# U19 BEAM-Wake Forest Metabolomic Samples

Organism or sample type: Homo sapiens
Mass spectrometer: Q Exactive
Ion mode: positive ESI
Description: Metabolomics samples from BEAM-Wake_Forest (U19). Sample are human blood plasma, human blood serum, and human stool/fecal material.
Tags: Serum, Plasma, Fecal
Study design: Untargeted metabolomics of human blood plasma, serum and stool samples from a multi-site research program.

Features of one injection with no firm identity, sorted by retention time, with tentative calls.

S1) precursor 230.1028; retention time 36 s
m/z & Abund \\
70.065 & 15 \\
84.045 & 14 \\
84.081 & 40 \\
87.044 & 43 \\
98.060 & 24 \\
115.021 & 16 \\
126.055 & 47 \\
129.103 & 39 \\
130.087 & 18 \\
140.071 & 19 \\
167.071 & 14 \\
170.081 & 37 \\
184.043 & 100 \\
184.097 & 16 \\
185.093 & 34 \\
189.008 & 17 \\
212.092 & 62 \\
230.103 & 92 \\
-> Ion formula probably C10H16NO5+.
Annotated peaks: 230.103 precursor; 212.092 C10H14NO4+; 184.097 C9H14NO3+; 170.081 C8H12NO3+; 167.071 C9H11O3+; 140.071 C7H10NO2+; 130.087 C6H12NO2+; 126.055 C6H8NO2+; 98.060 C5H8NO+; 87.044 C4H7O2+; 84.081 C5H10N+; 84.045 C4H6NO+; 70.065 C4H8N+

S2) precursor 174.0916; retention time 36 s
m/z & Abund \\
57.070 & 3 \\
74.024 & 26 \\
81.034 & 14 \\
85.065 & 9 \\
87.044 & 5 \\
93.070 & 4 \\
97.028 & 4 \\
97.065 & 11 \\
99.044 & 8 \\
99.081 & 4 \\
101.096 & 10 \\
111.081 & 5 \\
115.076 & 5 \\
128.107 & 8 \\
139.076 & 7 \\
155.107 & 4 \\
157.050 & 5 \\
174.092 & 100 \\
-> Ion formula probably C11H12NO+. A better scan would help confirm this.

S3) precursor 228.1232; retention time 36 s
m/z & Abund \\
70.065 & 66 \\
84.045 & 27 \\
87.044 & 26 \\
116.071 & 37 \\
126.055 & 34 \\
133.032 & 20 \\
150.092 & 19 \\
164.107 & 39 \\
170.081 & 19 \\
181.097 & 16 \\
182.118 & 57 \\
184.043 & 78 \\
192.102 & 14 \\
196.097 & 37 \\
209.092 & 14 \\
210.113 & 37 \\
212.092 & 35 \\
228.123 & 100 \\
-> Ion C11H18NO4+, likely [M+H]+ of C11H17NO4; structure open. Likely class: Carboxylic acids and derivatives.
Annotated peaks: 228.123 precursor; 212.092 C10H14NO4+; 210.113 C11H16NO3+; 196.097 C10H14NO3+; 192.102 C11H14NO2+; 182.118 C10H16NO2+; 170.081 C8H12NO3+; 164.107 C10H14NO+; 150.092 C9H12NO+; 126.055 C6H8NO2+; 116.071 C5H10NO2+; 87.044 C4H7O2+; 84.045 C4H6NO+; 70.065 C4H8N+

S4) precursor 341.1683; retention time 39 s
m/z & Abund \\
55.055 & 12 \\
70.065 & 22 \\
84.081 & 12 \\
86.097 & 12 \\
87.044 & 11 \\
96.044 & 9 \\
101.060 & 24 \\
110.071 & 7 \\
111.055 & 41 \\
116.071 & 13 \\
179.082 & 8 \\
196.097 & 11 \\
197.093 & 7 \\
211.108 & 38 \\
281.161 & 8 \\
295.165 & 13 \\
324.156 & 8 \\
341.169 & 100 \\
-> By mass alone: 116.071 C5H10NO2+, 111.055 C5H7N2O+, 110.071 C5H8N3+, 101.060 C5H9O2+, 96.044 C5H6NO+, 87.044 C4H7O2+, 86.097 C5H12N+, 84.081 C5H10N+, 70.065 C4H8N+, 55.055 C4H7+. No confident formula. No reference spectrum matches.

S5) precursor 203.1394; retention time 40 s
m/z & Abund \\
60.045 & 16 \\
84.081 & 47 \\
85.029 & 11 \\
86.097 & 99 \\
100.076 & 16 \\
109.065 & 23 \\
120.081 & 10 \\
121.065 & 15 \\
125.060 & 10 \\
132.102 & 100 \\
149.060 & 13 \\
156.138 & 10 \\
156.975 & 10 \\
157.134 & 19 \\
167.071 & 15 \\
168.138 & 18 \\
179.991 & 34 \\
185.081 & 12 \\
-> Ion C9H19N2O3+, likely [M+H]+ of C9H18N2O3; structure open. Likely class: Carboxylic acids and derivatives.
Possible structures for C9H18N2O3 [M+H]+ (probability): Ala-Leu, CC(C)CC(NC(=O)C(C)N)C(=O)O, p=35%; Ala-Ile, CCC(C)C(NC(=O)C(C)N)C(=O)O, p=18%; 2-(3-aminopropanoylamino)-3-methylpentanoic acid, CCC(C)C(NC(=O)CCN)C(=O)O, p=9%; not listed, p=38%
Annotated peaks: 157.134 C8H17N2O+; 132.102 C6H14NO2+; 125.060 C7H9O2+; 121.065 C8H9O+; 120.081 C8H10N+; 109.065 C7H9O+; 100.076 C5H10NO+; 86.097 C5H12N+; 85.029 C4H5O2+; 84.081 C5H10N+; 60.045 C2H6NO+

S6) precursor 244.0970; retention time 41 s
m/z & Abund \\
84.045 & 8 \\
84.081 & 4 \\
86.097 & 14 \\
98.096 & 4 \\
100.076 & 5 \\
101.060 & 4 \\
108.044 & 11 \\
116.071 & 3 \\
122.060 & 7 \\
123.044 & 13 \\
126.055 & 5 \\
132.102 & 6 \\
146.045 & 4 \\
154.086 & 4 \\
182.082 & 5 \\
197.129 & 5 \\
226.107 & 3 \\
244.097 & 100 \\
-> Ion C14H14NO3+, likely [M+H]+ of C14H13NO3; structure open.

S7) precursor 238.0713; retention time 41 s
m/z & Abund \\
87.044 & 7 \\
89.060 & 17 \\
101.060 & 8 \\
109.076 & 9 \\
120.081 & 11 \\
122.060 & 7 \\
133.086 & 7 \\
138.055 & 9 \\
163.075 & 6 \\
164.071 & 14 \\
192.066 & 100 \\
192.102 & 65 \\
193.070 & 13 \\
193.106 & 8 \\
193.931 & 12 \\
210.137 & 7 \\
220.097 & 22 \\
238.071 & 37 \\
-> The ion is C11H12NO5+. A better scan would help confirm this.

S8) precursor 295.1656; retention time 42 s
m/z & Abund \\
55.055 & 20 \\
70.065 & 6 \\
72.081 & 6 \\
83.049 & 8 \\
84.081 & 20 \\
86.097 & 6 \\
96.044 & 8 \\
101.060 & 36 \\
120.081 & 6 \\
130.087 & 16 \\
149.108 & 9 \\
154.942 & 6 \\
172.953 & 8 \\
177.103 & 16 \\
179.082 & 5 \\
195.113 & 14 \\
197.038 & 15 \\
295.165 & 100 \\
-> Ion formula probably C15H23N2O4+.
Annotated peaks: 295.165 precursor; 195.113 C10H15N2O2+; 179.082 C9H11N2O2+; 177.103 C10H13N2O+; 149.108 C9H13N2+; 130.087 C6H12NO2+; 120.081 C8H10N+; 101.060 C5H9O2+; 96.044 C5H6NO+; 86.097 C5H12N+; 84.081 C5H10N+; 83.049 C5H7O+; 72.081 C4H10N+; 70.065 C4H8N+; 55.055 C4H7+

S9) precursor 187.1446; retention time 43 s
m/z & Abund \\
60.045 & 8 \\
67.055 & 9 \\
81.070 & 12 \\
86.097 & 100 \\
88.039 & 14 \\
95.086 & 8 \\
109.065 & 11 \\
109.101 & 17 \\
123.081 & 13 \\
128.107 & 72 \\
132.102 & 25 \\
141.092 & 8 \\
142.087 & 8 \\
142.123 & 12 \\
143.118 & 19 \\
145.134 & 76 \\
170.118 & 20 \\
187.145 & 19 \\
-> Likely N-(5-acetamidopentyl)acetamide, CC(=O)NCCCCCNC(C)=O (C9H18N2O2, [M+H]+). Likely class: Carboxylic acids and derivatives.
Possible structures for C9H18N2O2 [M+H]+ (probability): N-(5-acetamidopentyl)acetamide, CC(=O)NCCCCCNC(C)=O, p=73%; not listed, p=27%
Annotated peaks: 187.145 precursor; 170.118 C9H16NO2+; 145.134 C7H17N2O+; 143.118 C7H15N2O+; 142.123 C8H16NO+; 142.087 C7H12NO2+; 141.092 C8H13O2+; 132.102 C6H14NO2+; 128.107 C7H14NO+ (*CCCCCNC(C)=O); 123.081 C8H11O+; 109.101 C8H13+; 109.065 C7H9O+; 95.086 C7H11+; 88.039 C3H6NO2+; 86.097 C5H12N+; 81.070 C6H9+; 67.055 C5H7+; 60.045 C2H6NO+

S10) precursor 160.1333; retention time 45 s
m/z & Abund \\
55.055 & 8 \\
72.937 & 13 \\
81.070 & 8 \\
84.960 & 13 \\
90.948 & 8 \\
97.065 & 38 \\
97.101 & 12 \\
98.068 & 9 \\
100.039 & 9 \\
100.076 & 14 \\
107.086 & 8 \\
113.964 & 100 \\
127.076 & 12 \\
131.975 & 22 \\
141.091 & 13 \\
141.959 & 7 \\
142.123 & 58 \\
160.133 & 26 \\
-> Ion formula probably C8H18NO2+. Some main peaks are unassigned, so the spectrum may be mixed.

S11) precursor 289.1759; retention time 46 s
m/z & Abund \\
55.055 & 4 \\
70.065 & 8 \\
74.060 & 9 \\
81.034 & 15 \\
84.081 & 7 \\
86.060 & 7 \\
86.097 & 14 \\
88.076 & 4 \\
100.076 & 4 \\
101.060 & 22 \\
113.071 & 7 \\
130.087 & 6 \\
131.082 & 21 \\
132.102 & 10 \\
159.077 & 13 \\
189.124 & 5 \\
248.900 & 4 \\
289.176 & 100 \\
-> Ion formula probably C13H25N2O5+.
Annotated peaks: 289.176 precursor; 189.124 C8H17N2O3+; 159.077 C6H11N2O3+; 132.102 C6H14NO2+; 131.082 C5H11N2O2+; 130.087 C6H12NO2+; 113.071 C5H9N2O+; 101.060 C5H9O2+; 100.076 C5H10NO+; 88.076 C4H10NO+; 86.097 C5H12N+; 86.060 C4H8NO+; 84.081 C5H10N+; 81.034 C5H5O+; 74.060 C3H8NO+; 70.065 C4H8N+; 55.055 C4H7+

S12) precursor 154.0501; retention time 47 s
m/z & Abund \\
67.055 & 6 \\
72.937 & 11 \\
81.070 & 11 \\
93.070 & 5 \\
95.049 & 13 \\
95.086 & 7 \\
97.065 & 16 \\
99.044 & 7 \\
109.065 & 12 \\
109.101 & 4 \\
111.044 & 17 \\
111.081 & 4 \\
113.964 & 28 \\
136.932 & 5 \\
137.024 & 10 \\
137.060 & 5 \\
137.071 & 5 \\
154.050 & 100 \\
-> Ion formula probably C7H8NO3+.

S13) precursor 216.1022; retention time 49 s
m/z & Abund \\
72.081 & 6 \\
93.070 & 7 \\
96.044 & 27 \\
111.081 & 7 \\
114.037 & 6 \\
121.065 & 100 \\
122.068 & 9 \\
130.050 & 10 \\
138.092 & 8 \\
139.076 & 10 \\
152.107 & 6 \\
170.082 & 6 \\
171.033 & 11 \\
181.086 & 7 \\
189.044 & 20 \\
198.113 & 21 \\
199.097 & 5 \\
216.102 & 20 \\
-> Ion formula probably C13H14NO2+.
Annotated peaks: 216.102 precursor; 139.076 C8H11O2+; 121.065 C8H9O+; 111.081 C7H11O+; 96.044 C5H6NO+; 93.070 C7H9+

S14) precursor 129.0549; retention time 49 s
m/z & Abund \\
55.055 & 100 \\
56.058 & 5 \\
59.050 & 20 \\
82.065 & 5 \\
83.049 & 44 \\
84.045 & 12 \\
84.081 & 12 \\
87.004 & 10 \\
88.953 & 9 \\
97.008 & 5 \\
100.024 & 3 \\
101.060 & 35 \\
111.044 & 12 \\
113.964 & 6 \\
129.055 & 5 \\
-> Mass differences fit H2O to 111.044, CO to 101.060, CH2O2 to 83.049, C2H2O3 to 55.055. By mass alone: 111.044 C6H7O2+, 101.060 C5H9O2+, 84.045 C4H6NO+, 83.049 C5H7O+, 59.050 C3H7O+, 55.055 C4H7+. No confident formula. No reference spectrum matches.

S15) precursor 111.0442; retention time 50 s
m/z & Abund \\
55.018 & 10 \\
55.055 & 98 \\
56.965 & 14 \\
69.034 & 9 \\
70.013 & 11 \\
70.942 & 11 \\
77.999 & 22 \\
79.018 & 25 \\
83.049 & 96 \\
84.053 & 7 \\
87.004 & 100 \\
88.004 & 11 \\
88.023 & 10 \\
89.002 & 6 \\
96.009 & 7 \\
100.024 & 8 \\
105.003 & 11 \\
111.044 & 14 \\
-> The ion is C6H7O2+. Possibly formed in the source.
Annotated peaks: 111.044 precursor; 83.049 C5H7O+; 79.018 C5H3O+; 69.034 C4H5O+; 55.055 C4H7+; 55.018 C3H3O+

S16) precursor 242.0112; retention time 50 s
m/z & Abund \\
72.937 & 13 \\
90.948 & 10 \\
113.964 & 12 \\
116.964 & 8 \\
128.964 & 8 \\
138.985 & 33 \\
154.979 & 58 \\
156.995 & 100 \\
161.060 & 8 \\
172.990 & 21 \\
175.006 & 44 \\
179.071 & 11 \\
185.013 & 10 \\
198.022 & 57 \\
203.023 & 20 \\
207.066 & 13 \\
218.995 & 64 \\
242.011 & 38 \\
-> Probably not a sample metabolite as such: iron adduct ion, FeC8H12NO4+.

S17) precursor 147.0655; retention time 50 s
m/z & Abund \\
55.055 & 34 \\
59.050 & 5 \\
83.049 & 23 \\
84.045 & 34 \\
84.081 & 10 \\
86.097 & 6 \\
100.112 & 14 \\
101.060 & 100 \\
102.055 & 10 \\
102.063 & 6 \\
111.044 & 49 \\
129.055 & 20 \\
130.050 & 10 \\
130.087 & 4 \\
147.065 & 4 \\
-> Mass differences fit H2O to 129.055, 2 H2O to 111.044, CH2O2 to 101.060, CH2O2 + H2O to 83.049. By mass alone: 129.055 C6H9O3+, 102.055 C4H8NO2+, 101.060 C5H9O2+, 84.081 C5H10N+, 84.045 C4H6NO+, 83.049 C5H7O+, 59.050 C3H7O+, 55.055 C4H7+. No confident formula. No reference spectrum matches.

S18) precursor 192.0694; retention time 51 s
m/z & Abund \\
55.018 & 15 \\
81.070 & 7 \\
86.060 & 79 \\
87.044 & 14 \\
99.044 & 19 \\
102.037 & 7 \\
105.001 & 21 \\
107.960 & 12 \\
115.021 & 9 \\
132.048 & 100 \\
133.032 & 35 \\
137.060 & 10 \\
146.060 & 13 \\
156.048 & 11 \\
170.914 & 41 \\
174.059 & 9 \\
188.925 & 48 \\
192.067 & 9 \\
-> Tentatively 3-(2-acetamidoethylsulfanyl)propanoic acid, CC(=O)NCCSCCC(=O)O (C7H13NO3S, [M+H]+).
Possible structures for C7H13NO3S [M+H]+ (probability): 3-(2-acetamidoethylsulfanyl)propanoic acid, CC(=O)NCCSCCC(=O)O, p=69%; not listed, p=31%
Annotated peaks: 174.059 C7H12NO2S+; 156.048 C7H10NOS+; 133.032 C5H9O2S+; 132.048 C5H10NOS+; 115.021 C5H7OS+; 105.001 C3H5O2S+; 102.037 C4H8NS+; 99.044 C5H7O2+; 87.044 C4H7O2+; 86.060 C4H8NO+; 81.070 C6H9+; 55.018 C3H3O+

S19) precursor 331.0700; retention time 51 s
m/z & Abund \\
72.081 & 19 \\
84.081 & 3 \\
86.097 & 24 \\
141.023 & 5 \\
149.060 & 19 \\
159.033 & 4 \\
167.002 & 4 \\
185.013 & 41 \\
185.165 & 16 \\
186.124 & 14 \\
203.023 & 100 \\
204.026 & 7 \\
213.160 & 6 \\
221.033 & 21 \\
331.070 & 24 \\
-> Mass differences fit C6H10O4 to 185.013. By mass alone: 86.097 C5H12N+, 72.081 C4H10N+. No confident formula. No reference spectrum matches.

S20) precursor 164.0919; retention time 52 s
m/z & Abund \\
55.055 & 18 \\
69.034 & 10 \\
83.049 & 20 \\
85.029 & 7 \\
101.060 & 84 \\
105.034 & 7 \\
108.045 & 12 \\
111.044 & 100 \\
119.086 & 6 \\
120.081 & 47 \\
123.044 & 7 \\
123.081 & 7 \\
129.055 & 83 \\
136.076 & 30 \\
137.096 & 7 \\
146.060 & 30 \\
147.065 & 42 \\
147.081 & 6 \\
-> Likely adipic acid, O=C(O)CCCCC(=O)O (C6H10O4, [M+NH4]+).
Possible structures for C6H10O4 [M+NH4]+ (probability): adipic acid, O=C(O)CCCCC(=O)O, p=73%; 3-Methylglutaric acid, CC(CC(=O)O)CC(=O)O, p=5%; 2-Methylglutaric acid, CC(CCC(=O)O)C(=O)O, p=4%; not listed, p=18%
Annotated peaks: 147.065 C6H11O4+; 129.055 C6H9O3+; 111.044 C6H7O2+; 101.060 C5H9O2+ (*CCCCC(=O)O); 85.029 C4H5O2+; 83.049 C5H7O+; 69.034 C4H5O+; 55.055 C4H7+

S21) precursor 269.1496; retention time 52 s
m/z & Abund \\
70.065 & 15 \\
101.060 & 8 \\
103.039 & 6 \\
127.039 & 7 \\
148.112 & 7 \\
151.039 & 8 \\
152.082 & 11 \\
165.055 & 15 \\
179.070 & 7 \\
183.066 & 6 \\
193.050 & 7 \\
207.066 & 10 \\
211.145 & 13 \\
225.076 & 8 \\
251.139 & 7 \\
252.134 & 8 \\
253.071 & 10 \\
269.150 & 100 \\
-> Ion formula probably C13H21N2O4+.
Possible structures for C13H20N2O4 [M+H]+ (probability): CN1CCN(C(=O)C2C3CCC(O3)C2C(=O)O)CC1, p=14%; not listed, p=86%
Annotated peaks: 269.150 precursor; 251.139 C13H19N2O3+; 211.145 C11H19N2O2+; 183.066 C9H11O4+; 179.070 C10H11O3+; 165.055 C9H9O3+; 151.039 C8H7O3+; 148.112 C10H14N+; 127.039 C6H7O3+; 103.039 C4H7O3+; 101.060 C5H9O2+; 70.065 C4H8N+

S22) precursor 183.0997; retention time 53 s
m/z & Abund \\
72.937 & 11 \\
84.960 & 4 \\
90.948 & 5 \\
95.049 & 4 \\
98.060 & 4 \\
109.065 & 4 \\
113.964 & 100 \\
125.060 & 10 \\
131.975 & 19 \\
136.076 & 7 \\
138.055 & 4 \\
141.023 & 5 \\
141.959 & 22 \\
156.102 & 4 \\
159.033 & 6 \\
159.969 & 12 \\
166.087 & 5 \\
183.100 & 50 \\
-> Likely inorganic or metal-containing ion.

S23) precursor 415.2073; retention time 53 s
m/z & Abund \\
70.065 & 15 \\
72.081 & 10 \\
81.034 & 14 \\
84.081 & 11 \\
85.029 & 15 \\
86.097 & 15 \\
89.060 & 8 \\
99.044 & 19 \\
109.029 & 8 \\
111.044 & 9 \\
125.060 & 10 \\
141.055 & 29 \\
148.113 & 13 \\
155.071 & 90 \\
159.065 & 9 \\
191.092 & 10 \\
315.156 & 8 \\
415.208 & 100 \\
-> By mass alone: 159.065 C7H11O4+, 155.071 C8H11O3+, 148.113 C10H14N+, 141.055 C7H9O3+, 125.060 C7H9O2+, 111.044 C6H7O2+, 109.029 C6H5O2+, 99.044 C5H7O2+, 89.060 C4H9O2+, 86.097 C5H12N+, 85.029 C4H5O2+, 84.081 C5H10N+, 81.034 C5H5O+, 72.081 C4H10N+, 70.065 C4H8N+. Tentative formulas, best first: C19H31N2O8+ (score 0.30, explains 96%). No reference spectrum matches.

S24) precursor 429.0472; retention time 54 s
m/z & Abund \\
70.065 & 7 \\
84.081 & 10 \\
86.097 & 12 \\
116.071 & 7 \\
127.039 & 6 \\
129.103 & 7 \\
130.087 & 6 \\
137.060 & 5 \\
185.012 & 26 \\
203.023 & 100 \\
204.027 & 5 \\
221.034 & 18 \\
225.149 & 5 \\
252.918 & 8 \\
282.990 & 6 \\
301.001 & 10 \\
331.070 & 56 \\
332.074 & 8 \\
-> Mass differences fit H3PO4 to 331.070. By mass alone: 137.060 C8H9O2+, 130.087 C6H12NO2+, 129.103 C6H13N2O+, 127.039 C6H7O3+, 116.071 C5H10NO2+, 86.097 C5H12N+, 84.081 C5H10N+, 70.065 C4H8N+. No confident formula. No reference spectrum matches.

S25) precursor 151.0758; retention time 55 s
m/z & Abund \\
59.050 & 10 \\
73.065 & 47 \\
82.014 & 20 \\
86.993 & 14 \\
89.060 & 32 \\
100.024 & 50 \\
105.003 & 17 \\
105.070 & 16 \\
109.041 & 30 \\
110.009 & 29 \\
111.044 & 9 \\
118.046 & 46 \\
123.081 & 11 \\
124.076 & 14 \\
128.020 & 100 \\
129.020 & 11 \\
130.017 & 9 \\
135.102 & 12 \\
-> Ion C9H11O2+, likely [M+H]+ of C9H10O2; structure open. Some main peaks are unassigned, so the spectrum may be mixed.
